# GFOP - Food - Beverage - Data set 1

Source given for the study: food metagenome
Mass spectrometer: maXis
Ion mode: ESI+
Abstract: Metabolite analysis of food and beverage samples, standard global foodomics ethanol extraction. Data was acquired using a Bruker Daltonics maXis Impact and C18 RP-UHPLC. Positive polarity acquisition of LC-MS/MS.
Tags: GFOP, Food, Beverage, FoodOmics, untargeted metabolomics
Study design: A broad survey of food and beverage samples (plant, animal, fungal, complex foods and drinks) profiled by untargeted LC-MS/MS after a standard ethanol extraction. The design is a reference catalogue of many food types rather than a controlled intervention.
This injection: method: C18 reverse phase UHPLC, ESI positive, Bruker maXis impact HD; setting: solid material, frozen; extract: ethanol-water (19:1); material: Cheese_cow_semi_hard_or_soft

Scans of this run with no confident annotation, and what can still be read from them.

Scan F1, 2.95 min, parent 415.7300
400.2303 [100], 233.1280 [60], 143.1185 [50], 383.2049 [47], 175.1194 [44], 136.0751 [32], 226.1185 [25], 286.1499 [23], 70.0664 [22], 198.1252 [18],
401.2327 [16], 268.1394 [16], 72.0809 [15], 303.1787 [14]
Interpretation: Fragments with one fitting formula: 143.1185 C7H15N2O+, 72.0809 C4H10N+.

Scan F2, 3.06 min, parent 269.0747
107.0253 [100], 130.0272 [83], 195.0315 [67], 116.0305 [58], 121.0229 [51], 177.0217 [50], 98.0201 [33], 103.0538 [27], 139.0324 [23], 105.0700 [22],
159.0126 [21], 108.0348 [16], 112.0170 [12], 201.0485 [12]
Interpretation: Fragments with one fitting formula: 105.0700 C8H9+, 103.0538 C8H7+.

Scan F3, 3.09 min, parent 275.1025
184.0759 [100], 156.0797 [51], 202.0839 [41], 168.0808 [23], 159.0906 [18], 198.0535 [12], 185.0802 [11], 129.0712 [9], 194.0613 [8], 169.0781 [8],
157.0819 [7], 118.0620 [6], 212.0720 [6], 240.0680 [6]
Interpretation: Fragments with one fitting formula: 159.0906 C10H11N2+, 156.0797 C11H10N+.

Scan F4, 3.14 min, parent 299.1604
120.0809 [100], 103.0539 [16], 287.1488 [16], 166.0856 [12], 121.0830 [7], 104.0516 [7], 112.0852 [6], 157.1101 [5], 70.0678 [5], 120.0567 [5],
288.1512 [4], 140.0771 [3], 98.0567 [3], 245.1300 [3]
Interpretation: Fragments with one fitting formula: 120.0809 C8H10N+, 103.0539 C8H7+. Formula candidates: C14H23N2O5+ 0.18.

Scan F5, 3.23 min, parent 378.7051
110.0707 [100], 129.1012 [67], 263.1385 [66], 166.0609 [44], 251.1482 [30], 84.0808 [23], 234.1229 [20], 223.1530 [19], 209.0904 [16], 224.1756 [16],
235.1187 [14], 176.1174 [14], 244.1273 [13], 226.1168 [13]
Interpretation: Fragments with one fitting formula: 110.0707 C5H8N3+, 84.0808 C5H10N+.

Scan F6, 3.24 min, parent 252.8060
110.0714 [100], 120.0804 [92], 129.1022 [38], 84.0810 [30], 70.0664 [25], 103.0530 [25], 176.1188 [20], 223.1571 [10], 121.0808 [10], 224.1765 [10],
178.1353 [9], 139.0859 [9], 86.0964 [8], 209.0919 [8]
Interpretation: Unassigned.

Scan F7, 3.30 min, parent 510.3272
213.1229 [100] C10H17N2O3+, 199.1431 [22] C10H19N2O2+, 171.1488 [22] C9H19N2O+, 214.1264 [14], 116.0710 [9] C5H10NO2+, 200.1463 [4], 197.1278 [4], 70.0659 [4], 312.1901 [3]
Interpretation: Likely CC(C)C(N)C(=O)NC(C(=O)NC(C(=O)N1CCCC1C(=O)N1CCCC1C(=O)O)C(C)C)C(C)C or a close isomer (C25H43N5O6, [M+H]+). Class: Polypeptides.
Chance of each structure for C25H43N5O6 [M+H]+: CC(C)C(N)C(=O)NC(C(=O)NC(C(=O)N1CCCC1C(=O)N1CCCC1C(=O)O)C(C)C)C(C)C 0.78 | other 0.22

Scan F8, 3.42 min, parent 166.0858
120.0808 [100] C8H10N+ loss of CH2O2, 103.0546 [57] C8H7+ loss of CH5NO2, 91.0536 [10] C7H7+ loss of C2H5NO2, 79.0541 [8] C6H7+ loss of C3H5NO2, 84.9587 [7]
Interpretation: Likely Phenylalanine, NC(Cc1ccccc1)C(=O)O or a close isomer (C9H11NO2, [M+H]+). Class: Carboxylic acids and derivatives.
Chance of each structure for C9H11NO2 [M+H]+: Phenylalanine, NC(Cc1ccccc1)C(=O)O 0.47 | other 0.53

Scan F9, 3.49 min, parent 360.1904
213.1222 [100] C10H17N2O3+, 120.0800 [71] C8H10N+, 116.0701 [25] C5H10NO2+, 70.0658 [20] C4H8N+, 217.1324 [16] C13H17N2O+, 214.1247 [10], 121.0835 [6], 245.1267 [6] C14H17N2O2+, 98.0599 [3]
Interpretation: Likely Phe-Pro-Pro, NC(Cc1ccccc1)C(=O)N1CCCC1C(=O)N1CCCC1C(=O)O or a close isomer (C19H25N3O4, [M+H]+). Class: Polypeptides.
Chance of each structure for C19H25N3O4 [M+H]+: Phe-Pro-Pro, NC(Cc1ccccc1)C(=O)N1CCCC1C(=O)N1CCCC1C(=O)O 0.76 | other 0.24

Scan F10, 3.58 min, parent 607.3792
213.1221 [100] C10H17N2O3+, 296.1953 [82], 197.1270 [63], 395.2628 [33], 169.1320 [26], 297.1990 [16], 367.2689 [13], 214.1253 [12], 396.2659 [8], 607.3782 [8] C30H51N6O7+ (precursor),
198.1303 [6], 312.1902 [6] C15H26N3O4+, 70.0660 [4] C4H8N+, 492.3161 [4]
Interpretation: [M+H]+ of C30H50N6O7; a weak lead is CC(C)C(NC(=O)C1CCCN1)C(=O)NC(C(=O)NC(C(=O)N1CCCC1C(=O)N1CCCC1C(=O)O)C(C)C)C(C)C or something close to it. Class: Polypeptides.
Chance of each structure for C30H50N6O7 [M+H]+: CC(C)C(NC(=O)C1CCCN1)C(=O)NC(C(=O)NC(C(=O)N1CCCC1C(=O)N1CCCC1C(=O)O)C(C)C)C(C)C 0.65 | CC(C)C(N)C(=O)N1CCCC1C(=O)NC(C(=O)NC(C(=O)N1CCCC1C(=O)N1CCCC1C(=O)O)C(C)C)C(C)C (in silico) 0.04 | other 0.31

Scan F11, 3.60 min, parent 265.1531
120.0802 [100] C8H10N+, 72.0820 [45], 166.0852 [20] C9H12NO2+ loss of C5H9NO, 121.0828 [7], 103.0518 [5], 131.0495 [4] C9H7O+, 73.0855 [4], 154.1235 [3]
Interpretation: C14H21N2O3+; most likely C14H20N2O3 as [M+H]+. No structure assigned. Class: Carboxylic acids and derivatives.
Chance of each structure for C14H20N2O3 [M+H]+: Valylphenylalanine, CC(C)C(N)C(=O)NC(Cc1ccccc1)C(=O)O 0.10 | other 0.90

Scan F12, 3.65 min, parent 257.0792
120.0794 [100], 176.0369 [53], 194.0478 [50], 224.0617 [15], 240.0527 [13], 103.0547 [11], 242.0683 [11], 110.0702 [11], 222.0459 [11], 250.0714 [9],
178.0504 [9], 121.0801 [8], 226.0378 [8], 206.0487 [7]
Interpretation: Precursor loses NH3 to 240.0527. Fragments with one fitting formula: 110.0702 C5H8N3+, 103.0547 C8H7+.

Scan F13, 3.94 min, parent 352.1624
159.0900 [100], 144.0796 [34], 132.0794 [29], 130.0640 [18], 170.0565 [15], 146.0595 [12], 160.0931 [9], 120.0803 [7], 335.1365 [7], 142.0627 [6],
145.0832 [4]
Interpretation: Trp-Phe, NC(Cc1c[nH]c2ccccc12)C(=O)NC(Cc1ccccc1)C(=O)O or a close isomer (C20H21N3O3, [M+H]+).

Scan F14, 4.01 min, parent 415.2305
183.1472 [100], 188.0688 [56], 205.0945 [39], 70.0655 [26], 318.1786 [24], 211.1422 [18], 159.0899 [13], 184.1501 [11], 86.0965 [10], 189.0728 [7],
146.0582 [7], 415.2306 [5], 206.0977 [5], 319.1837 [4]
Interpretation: Fragments with one fitting formula: 86.0965 C5H12N+, 70.0655 C4H8N+.

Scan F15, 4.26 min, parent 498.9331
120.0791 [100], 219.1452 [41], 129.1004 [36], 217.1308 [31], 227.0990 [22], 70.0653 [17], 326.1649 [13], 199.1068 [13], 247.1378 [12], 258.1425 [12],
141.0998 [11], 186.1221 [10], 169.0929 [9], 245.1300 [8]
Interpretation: Fragments with one fitting formula: 70.0653 C4H8N+.

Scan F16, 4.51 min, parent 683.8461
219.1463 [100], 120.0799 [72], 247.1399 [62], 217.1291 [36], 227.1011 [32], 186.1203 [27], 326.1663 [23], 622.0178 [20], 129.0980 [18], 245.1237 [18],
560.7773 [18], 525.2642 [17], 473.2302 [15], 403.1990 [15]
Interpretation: Fragments with one fitting formula: 120.0799 C8H10N+.

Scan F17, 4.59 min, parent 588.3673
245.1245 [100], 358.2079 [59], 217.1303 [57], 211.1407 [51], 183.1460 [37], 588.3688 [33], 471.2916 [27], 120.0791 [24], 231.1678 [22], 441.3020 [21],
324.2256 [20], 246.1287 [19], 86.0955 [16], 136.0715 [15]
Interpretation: Fragments with one fitting formula: 86.0955 C5H12N+.

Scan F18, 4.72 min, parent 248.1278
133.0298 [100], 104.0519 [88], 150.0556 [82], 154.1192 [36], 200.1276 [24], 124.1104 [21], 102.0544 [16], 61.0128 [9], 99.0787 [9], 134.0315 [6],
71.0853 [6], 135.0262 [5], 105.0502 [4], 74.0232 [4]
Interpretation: Fragments with one fitting formula: 102.0544 C4H8NO2+, 71.0853 C5H11+.

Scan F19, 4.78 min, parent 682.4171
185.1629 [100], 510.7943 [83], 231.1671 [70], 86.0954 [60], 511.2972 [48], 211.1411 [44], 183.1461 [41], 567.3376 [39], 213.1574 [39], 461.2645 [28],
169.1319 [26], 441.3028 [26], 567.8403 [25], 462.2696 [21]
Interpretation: Fragments with one fitting formula: 86.0954 C5H12N+.

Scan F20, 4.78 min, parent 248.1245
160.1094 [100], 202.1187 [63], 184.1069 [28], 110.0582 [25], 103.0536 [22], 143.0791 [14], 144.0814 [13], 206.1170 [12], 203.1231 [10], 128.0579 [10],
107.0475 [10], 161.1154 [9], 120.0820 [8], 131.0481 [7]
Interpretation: Precursor loses CH2O2 to 202.1187. Formula candidates: C9H18N3O5+ 0.11.

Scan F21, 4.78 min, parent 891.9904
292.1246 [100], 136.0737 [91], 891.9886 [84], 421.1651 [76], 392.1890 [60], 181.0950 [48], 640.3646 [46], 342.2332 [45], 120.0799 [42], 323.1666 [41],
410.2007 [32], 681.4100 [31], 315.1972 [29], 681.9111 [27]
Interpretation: Fragments with one fitting formula: 120.0799 C8H10N+.

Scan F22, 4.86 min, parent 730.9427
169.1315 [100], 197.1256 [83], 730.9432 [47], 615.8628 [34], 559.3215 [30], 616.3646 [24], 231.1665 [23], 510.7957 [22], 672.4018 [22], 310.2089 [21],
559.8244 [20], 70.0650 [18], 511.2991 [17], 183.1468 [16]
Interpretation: Fragments with one fitting formula: 70.0650 C4H8N+.

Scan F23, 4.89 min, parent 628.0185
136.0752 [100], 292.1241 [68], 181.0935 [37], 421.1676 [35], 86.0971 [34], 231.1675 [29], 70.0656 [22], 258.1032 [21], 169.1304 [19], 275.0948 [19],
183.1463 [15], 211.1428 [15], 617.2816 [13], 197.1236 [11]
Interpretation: Fragments with one fitting formula: 86.0971 C5H12N+, 70.0656 C4H8N+.

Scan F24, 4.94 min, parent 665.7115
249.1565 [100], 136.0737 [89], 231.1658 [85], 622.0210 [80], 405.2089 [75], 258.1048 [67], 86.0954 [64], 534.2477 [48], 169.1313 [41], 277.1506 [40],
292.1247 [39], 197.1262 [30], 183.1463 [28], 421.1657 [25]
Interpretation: Fragments with one fitting formula: 86.0954 C5H12N+.

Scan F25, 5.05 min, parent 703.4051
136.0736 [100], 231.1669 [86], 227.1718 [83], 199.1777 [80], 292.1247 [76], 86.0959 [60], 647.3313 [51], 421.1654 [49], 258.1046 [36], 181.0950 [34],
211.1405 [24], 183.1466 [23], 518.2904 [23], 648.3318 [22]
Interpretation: Fragments with one fitting formula: 86.0959 C5H12N+.

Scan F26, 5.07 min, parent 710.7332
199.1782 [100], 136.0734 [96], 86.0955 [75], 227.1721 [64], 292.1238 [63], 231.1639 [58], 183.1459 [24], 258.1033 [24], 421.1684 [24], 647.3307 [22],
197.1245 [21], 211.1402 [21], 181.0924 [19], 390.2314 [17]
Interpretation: Fragments with one fitting formula: 86.0955 C5H12N+.

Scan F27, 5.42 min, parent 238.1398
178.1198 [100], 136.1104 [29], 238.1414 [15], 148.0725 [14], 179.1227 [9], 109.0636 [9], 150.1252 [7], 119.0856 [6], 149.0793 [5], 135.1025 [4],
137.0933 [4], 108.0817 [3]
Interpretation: Precursor loses C2H4O2 to 178.1198.

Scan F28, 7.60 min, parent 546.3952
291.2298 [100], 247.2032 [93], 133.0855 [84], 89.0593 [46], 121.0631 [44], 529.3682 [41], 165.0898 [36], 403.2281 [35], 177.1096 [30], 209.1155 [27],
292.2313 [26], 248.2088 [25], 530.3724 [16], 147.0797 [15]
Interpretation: Precursor loses NH3 to 529.3682. Fragments with one fitting formula: 89.0593 C4H9O2+.

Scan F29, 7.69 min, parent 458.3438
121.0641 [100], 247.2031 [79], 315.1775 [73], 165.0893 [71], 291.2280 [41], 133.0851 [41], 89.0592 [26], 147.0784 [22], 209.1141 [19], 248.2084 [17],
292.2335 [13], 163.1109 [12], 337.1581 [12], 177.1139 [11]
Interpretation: Fragments with one fitting formula: 89.0592 C4H9O2+.
